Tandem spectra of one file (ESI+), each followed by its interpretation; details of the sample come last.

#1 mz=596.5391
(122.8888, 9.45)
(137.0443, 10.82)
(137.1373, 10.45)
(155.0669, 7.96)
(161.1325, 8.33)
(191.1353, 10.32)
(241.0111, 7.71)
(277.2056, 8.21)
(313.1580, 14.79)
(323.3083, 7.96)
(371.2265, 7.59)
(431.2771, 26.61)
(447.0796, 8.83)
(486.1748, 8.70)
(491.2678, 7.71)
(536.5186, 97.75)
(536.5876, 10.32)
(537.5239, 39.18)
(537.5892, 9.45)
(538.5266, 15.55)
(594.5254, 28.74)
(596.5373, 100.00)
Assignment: Precursor loses C2H4O2 to 536.5186. Fragments with one fitting formula: 161.1325 C12H17+. Ranked ion formulas (unconfirmed): C40H70NO2+ (score 0.47, explains 37%). RT 13.9 min.

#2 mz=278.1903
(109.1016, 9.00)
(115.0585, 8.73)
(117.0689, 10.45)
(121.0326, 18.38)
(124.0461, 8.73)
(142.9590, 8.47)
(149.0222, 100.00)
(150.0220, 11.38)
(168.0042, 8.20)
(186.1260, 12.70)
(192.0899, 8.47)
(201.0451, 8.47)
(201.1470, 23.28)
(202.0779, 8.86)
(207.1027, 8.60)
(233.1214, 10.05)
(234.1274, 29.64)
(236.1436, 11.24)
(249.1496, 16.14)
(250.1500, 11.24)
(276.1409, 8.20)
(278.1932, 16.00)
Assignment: Precursor loses C3H6 to 236.1436. Best ion formula, uncertain: C20H24N+. Some main peaks are unassigned, so the spectrum may be mixed. RT 13.9 min.

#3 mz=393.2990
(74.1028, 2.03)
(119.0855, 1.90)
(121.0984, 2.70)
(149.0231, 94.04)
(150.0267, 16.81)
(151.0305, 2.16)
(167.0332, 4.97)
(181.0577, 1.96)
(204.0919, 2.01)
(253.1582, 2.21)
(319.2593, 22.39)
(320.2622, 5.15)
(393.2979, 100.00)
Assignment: C22H42NaO4+; most likely C22H42O4 as [M+Na]+. No structure assigned. RT 13.4 min.

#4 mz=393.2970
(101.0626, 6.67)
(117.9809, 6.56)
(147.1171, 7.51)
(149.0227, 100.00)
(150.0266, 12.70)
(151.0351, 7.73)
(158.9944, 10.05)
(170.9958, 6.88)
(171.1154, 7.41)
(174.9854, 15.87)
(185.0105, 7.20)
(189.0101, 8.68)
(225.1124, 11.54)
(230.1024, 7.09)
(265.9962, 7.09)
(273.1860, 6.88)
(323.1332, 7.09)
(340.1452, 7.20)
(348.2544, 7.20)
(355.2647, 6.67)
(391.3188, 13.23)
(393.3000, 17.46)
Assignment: Best ion formula, uncertain: C24H41O4+. This scan alone may not settle the call. RT 13.5 min.

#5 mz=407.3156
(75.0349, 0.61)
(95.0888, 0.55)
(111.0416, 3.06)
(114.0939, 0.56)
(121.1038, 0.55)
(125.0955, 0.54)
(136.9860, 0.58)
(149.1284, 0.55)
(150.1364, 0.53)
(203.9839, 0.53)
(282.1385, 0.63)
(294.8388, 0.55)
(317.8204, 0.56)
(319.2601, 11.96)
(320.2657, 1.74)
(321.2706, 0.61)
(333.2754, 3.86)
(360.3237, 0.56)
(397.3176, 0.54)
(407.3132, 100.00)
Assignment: A weak lead: MG 20:1, C23H44O4, [M+Na]+. Another ion of the same compound would help confirm this. RT 13.7 min.

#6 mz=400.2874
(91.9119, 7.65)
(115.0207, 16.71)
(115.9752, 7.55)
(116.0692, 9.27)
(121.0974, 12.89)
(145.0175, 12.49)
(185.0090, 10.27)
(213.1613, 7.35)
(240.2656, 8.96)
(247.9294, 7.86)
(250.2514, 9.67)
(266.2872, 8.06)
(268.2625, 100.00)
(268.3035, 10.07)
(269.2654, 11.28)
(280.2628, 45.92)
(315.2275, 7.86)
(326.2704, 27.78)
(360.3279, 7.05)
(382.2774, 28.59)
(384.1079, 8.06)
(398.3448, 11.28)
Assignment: Precursor loses H2O to 382.2774. Best ion formula, uncertain: C22H42NO3S+. RT 13.0 min.

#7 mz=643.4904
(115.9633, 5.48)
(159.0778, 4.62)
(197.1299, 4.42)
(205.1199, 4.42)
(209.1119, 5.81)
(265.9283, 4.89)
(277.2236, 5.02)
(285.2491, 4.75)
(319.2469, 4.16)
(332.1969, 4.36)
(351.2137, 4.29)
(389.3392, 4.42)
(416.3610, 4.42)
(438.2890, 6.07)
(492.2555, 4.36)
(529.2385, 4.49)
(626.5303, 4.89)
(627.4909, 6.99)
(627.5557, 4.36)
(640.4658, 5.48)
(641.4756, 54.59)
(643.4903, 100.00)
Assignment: Best ion formula, uncertain: C38H68NaO6+. RT 13.9 min.

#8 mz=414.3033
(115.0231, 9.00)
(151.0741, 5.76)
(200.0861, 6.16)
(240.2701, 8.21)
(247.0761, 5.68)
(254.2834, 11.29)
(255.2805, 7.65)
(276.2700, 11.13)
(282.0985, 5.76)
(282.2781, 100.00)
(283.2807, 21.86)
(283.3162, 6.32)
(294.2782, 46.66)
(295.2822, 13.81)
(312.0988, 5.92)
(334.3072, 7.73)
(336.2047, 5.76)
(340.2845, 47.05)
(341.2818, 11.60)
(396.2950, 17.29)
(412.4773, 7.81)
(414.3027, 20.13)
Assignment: Best ion formula, uncertain: C23H44NO3S+. RT 13.1 min.

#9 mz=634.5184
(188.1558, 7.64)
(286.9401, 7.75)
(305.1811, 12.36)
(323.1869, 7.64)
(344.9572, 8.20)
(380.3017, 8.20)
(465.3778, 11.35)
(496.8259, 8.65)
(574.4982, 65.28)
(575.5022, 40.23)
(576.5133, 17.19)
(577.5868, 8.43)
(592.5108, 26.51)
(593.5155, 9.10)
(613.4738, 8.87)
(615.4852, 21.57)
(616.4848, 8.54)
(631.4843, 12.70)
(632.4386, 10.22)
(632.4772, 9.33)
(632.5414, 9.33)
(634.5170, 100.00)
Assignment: Precursor loses C2H4O2 to 574.4982. Ranked ion formulas (unconfirmed): C42H68NO3+ (score 0.18, explains 40%). RT 13.4 min.

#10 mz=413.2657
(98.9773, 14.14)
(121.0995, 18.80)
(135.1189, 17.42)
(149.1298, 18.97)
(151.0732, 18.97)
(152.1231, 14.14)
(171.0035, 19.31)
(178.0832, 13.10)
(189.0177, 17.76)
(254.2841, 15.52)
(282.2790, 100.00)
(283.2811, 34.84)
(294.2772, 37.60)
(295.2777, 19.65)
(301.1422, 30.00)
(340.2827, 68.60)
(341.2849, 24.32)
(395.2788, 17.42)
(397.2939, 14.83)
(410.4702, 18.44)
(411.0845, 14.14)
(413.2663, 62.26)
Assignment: Ion formula C24H38NaO4+; adduct and structure open. This scan alone may not settle the call. Some main peaks are unassigned, so the spectrum may be mixed. RT 13.5 min.

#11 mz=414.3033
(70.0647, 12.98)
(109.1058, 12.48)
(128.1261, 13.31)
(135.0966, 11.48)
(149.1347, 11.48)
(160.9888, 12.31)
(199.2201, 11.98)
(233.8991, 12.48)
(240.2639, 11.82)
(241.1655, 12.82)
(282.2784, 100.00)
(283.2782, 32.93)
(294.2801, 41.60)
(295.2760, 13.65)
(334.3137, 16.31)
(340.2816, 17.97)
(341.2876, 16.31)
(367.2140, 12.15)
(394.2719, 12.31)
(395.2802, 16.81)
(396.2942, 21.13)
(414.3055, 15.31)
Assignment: Fragments with one fitting formula: 70.0647 C4H8N+. RT 13.4 min.

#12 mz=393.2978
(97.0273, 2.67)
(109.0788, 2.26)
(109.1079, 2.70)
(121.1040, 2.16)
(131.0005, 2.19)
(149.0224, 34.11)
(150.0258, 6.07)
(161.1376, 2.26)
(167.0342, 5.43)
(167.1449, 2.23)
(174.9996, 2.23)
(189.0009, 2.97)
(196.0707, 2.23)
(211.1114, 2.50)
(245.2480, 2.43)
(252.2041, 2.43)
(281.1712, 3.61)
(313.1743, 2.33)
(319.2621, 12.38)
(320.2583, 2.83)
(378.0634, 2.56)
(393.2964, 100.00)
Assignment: Best ion formula, uncertain: C22H42NaO4+. This scan alone may not settle the call. RT 13.4 min.

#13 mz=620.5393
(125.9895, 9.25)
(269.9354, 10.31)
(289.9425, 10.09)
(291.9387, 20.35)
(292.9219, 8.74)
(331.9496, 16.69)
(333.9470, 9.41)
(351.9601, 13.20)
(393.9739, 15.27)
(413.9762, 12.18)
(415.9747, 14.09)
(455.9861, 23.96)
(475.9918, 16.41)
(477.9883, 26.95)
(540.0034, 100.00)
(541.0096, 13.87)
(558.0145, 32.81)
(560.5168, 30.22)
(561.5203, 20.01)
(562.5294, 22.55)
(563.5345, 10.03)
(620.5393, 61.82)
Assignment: Reads as inorganic or metal-containing ion. RT 13.7 min.

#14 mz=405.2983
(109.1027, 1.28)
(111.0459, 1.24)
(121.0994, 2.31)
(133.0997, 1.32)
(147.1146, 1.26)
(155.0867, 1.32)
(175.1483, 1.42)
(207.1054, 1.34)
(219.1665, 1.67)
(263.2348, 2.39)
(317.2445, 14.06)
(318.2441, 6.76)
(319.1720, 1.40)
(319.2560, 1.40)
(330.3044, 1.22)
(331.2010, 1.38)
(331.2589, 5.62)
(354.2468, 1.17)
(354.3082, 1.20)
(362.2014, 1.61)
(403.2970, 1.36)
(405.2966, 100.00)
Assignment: Best ion formula, uncertain: C25H41O4+. This spectrum alone may not be enough to confirm it. RT 13.3 min.

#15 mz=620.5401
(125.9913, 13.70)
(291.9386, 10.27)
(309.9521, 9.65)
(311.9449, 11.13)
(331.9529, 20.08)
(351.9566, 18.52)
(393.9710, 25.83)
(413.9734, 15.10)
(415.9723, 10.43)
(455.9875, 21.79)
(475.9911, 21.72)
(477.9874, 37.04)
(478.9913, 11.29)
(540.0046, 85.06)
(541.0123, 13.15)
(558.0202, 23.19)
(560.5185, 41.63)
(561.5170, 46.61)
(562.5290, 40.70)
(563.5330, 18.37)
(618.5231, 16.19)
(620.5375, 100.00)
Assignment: Reads as inorganic or metal-containing ion. RT 13.8 min.

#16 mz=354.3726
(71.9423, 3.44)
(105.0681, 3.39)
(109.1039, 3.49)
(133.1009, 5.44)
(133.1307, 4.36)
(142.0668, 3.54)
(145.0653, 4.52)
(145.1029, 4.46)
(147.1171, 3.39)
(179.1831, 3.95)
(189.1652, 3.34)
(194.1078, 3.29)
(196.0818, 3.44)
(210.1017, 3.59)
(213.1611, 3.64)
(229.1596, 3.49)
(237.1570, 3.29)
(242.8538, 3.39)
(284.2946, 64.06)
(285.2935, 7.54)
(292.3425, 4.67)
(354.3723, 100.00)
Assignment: [M+H]+ of C23H47NO; a weak lead is N-undecyldodecanamide, CCCCCCCCCCCNC(=O)CCCCCCCCCCC or something close to it. RT 13.8 min.

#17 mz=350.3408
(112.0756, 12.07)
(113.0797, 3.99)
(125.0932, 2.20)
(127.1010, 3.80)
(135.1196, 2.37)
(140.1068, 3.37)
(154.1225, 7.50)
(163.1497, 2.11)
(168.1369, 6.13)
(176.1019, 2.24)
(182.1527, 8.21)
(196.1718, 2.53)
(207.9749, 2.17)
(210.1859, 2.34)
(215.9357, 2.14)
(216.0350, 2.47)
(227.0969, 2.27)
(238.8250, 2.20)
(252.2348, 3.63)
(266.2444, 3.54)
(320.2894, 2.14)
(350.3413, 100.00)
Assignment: A weak lead: FA 18:1 amide of piperidine, C23H43NO, [M+H]+. RT 13.5 min.

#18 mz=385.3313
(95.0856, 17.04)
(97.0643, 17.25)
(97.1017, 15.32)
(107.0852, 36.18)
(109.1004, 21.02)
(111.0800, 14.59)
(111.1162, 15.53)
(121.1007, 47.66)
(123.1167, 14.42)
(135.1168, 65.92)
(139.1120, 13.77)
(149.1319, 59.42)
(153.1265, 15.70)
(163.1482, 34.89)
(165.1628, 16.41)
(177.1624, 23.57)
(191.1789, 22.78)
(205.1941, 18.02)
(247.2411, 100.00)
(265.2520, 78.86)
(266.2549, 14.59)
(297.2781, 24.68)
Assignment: Ion formula C23H45O4+; adduct and structure open. Class: Fatty Acyls. RT 13.7 min.

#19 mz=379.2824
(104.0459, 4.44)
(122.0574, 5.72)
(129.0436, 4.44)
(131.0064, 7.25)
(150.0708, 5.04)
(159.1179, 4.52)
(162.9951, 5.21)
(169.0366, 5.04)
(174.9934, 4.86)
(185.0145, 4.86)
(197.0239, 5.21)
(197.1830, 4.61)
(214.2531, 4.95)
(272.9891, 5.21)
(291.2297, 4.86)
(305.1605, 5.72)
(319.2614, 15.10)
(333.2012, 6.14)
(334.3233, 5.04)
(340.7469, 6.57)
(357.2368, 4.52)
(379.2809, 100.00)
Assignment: Precursor loses C2H4O2 to 319.2614. Fragments with one fitting formula: 129.0436 C8H5N2+. RT 13.1 min.

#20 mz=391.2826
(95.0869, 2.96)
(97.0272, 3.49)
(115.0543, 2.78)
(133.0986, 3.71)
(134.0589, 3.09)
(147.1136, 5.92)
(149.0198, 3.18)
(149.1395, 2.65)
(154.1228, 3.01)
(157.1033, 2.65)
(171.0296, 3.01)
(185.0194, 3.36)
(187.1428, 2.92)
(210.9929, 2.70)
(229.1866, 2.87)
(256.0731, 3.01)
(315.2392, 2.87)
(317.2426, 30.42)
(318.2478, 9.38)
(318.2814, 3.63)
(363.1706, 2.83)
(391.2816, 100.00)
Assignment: Fragments with one fitting formula: 154.1228 C9H16NO+, 149.1395 C5H17N4O+, 115.0543 C9H7+. RT 13.0 min.

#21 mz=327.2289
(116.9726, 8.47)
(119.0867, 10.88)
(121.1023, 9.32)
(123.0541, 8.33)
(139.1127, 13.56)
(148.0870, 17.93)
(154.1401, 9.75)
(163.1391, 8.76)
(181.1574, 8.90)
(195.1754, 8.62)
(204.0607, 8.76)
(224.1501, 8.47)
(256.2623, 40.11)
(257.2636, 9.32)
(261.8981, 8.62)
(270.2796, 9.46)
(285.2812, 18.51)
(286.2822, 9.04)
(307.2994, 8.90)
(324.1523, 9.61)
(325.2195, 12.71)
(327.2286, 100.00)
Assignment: Best ion formula, uncertain: C20H32NaO2+. RT 13.2 min.

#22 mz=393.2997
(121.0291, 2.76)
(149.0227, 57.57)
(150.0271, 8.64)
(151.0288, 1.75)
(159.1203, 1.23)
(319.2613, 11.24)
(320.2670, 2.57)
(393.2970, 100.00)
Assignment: Best ion formula, uncertain: C22H42NaO4+. This scan alone may not settle the call. RT 13.4 min.

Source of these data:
Listed for the study as a whole: Homo sapiens, Rattus norvegicus
Acquired on: maXis
Preparation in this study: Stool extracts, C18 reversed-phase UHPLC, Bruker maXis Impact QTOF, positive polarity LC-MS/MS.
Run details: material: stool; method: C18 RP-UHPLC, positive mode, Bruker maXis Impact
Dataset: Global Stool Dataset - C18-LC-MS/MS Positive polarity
